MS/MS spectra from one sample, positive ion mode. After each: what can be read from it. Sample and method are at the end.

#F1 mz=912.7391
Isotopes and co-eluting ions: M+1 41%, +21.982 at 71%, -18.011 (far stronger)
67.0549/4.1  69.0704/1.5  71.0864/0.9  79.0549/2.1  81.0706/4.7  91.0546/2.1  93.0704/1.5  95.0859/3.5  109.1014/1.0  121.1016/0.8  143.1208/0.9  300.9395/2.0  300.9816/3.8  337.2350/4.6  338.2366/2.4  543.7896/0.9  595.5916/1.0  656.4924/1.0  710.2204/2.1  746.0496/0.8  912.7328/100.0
By mass alone: 121.1016 C9H13+, 109.1014 C8H13+, 95.0859 C7H11+, 93.0704 C7H9+, 91.0546 C7H7+, 81.0706 C6H9+, 79.0549 C6H7+, 69.0704 C5H9+, 67.0549 C5H7+. Possible markers: 91.0546 (benzyl or tropylium). Eluted at 11.6 min. Collision energy 40.

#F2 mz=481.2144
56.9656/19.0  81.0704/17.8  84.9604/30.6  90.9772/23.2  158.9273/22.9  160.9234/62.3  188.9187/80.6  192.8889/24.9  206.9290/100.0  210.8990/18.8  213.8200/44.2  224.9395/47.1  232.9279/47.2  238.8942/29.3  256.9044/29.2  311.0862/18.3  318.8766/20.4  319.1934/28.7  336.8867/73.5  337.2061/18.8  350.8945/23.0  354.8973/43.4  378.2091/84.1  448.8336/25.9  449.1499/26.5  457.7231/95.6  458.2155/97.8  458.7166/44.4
By mass alone: 81.0704 C6H9+. The spectrum may be mixed. Eluted at 11.8 min. Collision energy 40.

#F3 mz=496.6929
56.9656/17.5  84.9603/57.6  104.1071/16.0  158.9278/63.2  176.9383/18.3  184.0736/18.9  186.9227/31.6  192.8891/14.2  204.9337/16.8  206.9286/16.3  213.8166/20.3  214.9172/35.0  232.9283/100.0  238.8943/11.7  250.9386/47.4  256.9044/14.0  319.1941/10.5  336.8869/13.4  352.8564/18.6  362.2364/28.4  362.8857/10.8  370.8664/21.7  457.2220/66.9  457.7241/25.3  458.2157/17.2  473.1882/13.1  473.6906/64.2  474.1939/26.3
Reads as inorganic or metal-containing ion. Confidence 0.65. Eluted at 11.8 min. Collision energy 40.

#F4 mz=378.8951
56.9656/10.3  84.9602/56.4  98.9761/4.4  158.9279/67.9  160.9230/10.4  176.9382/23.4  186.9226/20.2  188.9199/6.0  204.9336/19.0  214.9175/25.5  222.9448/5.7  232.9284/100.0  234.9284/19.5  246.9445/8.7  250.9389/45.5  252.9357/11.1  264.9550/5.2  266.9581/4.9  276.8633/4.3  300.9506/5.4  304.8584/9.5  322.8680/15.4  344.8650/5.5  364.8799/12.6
Reads as inorganic or metal-containing ion. Confidence 0.65. Eluted at 11.9 min. Collision energy 40.

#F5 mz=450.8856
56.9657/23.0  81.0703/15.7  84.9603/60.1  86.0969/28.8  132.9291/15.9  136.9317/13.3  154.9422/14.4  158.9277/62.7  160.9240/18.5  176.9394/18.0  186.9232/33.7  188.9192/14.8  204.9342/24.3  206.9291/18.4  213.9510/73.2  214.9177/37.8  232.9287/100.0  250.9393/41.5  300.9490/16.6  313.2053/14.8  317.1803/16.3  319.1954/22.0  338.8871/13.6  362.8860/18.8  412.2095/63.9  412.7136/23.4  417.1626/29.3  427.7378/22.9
Reads as inorganic or metal-containing ion. Confidence 0.80. The spectrum may be mixed. Eluted at 11.7 min. Collision energy 40.

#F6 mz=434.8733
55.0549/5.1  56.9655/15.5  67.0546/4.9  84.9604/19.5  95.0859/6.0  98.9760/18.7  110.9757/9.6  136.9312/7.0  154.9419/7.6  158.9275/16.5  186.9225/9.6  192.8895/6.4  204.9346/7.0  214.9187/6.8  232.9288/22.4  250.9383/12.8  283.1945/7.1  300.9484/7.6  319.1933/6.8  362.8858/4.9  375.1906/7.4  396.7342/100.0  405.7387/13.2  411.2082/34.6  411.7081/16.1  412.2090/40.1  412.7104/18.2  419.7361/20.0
Reads as inorganic or metal-containing ion. Confidence 0.65. The spectrum may be mixed. Eluted at 11.7 min. Collision energy 40.

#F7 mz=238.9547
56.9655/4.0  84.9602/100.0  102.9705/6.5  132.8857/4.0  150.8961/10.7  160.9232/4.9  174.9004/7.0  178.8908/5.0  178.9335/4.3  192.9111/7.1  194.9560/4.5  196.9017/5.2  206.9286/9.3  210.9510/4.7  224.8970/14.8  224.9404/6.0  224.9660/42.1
Reads as inorganic or metal-containing ion. Confidence 0.65. The spectrum may be mixed. Eluted at 11.9 min. Collision energy 40.

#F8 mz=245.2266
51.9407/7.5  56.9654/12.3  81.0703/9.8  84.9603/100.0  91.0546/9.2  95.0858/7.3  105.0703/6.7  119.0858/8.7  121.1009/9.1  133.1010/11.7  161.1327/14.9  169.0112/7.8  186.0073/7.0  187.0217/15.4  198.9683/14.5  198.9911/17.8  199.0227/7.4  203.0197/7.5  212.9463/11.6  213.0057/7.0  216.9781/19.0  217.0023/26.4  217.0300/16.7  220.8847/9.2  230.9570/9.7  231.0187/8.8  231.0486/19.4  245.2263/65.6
By mass alone: 161.1327 C12H17+, 133.1010 C10H13+, 119.0858 C9H11+, 105.0703 C8H9+, 95.0858 C7H11+, 91.0546 C7H7+, 81.0703 C6H9+. The spectrum may be mixed. Eluted at 12.0 min. Collision energy 40.

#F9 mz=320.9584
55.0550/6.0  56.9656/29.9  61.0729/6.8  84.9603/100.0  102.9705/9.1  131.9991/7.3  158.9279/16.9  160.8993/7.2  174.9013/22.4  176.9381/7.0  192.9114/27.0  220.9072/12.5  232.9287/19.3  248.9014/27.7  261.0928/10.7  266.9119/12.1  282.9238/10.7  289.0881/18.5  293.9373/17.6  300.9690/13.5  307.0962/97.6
Reads as inorganic or metal-containing ion. Confidence 0.65. The spectrum may be mixed. Eluted at 12.0 min. Collision energy 40.

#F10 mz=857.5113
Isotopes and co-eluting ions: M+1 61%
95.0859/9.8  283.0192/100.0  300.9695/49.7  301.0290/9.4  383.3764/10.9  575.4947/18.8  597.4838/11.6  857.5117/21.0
C43H79NaO13P+; most likely C43H79O13P as [M+Na]+. No structure assigned. Likely class: Glycerophospholipids. This scan alone may not settle the call. Confidence 0.90. Eluted at 11.9 min. Collision energy 40.
Peaks: 857.5117 C43H79NaO13P+ precursor; 283.0192 C6H13NaO9P+; 95.0859 C7H11+

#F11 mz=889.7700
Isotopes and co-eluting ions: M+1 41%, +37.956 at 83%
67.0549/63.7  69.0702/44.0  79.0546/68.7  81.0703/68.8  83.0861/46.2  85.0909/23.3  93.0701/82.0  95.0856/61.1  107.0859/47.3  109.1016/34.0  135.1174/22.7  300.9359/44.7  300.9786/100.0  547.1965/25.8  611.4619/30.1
By mass alone: 135.1174 C10H15+, 109.1016 C8H13+, 107.0859 C8H11+, 95.0856 C7H11+, 93.0701 C7H9+, 83.0861 C6H11+, 81.0703 C6H9+, 79.0546 C6H7+, 69.0702 C5H9+, 67.0549 C5H7+. Eluted at 11.6 min. Collision energy 40.

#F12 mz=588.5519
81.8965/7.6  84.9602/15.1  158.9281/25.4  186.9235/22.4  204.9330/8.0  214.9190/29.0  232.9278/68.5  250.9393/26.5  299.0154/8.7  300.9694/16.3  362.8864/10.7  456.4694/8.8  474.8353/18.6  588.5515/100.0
Reads as inorganic or metal-containing ion. Confidence 0.65. Eluted at 12.0 min. Collision energy 40.

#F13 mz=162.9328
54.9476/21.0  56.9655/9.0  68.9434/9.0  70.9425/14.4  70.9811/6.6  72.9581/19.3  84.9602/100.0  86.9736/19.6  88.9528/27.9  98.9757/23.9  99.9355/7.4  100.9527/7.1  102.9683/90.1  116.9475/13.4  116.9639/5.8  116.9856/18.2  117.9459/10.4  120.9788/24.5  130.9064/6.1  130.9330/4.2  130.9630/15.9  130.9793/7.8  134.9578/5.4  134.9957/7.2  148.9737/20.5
Reads as inorganic or metal-containing ion. Confidence 0.65. The spectrum may be mixed. Eluted at 12.0 min. Collision energy 40.

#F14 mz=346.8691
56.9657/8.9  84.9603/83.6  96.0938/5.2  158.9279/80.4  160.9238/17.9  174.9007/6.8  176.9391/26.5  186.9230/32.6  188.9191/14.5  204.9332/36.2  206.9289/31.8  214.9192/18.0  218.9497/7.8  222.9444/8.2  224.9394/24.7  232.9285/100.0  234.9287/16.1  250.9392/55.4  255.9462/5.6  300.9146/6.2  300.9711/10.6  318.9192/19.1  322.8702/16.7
Reads as inorganic or metal-containing ion. Confidence 0.65. The spectrum may be mixed. Eluted at 11.9 min. Collision energy 40.

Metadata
Sample origin: Triticum aestivum
Acquired on: Thermo Q Exactive HF-X Orbitrap
Extract: 80% methanol
Material: grain
Method: positive polarity, C18
Strain: Zhoumai 22
Run details: cultivar: ZM22; sample source: wheat grains
Data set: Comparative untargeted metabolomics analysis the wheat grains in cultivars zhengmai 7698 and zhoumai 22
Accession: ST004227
